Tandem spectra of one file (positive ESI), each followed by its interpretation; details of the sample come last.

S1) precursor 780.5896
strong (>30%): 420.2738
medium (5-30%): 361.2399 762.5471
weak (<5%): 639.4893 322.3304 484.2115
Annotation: The ion is C45H83NO7P+. A better scan would help confirm this. Retention 23.0 min.

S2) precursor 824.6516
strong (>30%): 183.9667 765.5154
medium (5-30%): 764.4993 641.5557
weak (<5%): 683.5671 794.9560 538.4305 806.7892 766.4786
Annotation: Tentative composition C48H91NO7P+. A better scan would help confirm this. Some main peaks are unassigned, so the spectrum may be mixed. Retention 23.1 min.

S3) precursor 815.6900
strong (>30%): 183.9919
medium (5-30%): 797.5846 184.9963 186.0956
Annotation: Probably SM 42:2;O2, C47H93N2O6P, as [M+H]+. What was isolated is the M+2 isotope of that ion. Confidence 0.71. Retention 23.1 min.

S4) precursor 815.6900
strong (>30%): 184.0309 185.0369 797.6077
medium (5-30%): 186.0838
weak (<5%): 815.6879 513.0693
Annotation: A weak lead: SM 42:2;O2, C47H93N2O6P, [M+H]+. What was isolated is the M+2 isotope of that ion. Confidence 0.55. Retention 23.3 min.

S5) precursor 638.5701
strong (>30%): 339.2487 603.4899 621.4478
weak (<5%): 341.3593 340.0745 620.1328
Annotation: The ion is C39H76NO5+. A better scan would help confirm this. Some main peaks are unassigned, so the spectrum may be mixed. Retention 23.3 min.

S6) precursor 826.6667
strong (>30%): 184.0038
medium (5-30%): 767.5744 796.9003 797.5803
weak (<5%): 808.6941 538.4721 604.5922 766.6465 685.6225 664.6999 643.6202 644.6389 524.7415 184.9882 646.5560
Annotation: Tentative composition C48H93NO7P+. A better scan would help confirm this. Retention 23.4 min.

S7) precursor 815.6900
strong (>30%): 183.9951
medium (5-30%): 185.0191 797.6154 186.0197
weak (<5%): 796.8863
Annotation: Tentative composition C47H94N2O6P+. What was isolated is the M+2 isotope of that ion. Retention 23.4 min.

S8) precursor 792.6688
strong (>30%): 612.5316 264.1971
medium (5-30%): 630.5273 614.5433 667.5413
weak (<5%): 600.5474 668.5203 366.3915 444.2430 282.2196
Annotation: Probably HexCer 42:2;O2, C48H91NO8, as [M+H-H2O]+. A better scan would help confirm this. Confidence 0.76. Retention 23.4 min.

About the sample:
Species: Homo sapiens
Mass spectrometer: LTQ Velos ETD
Preparation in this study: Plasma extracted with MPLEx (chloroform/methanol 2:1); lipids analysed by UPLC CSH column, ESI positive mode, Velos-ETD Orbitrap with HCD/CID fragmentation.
Method: LC-MS/MS lipidomics, positive mode
Clinical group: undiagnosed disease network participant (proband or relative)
Material: blood plasma
Study: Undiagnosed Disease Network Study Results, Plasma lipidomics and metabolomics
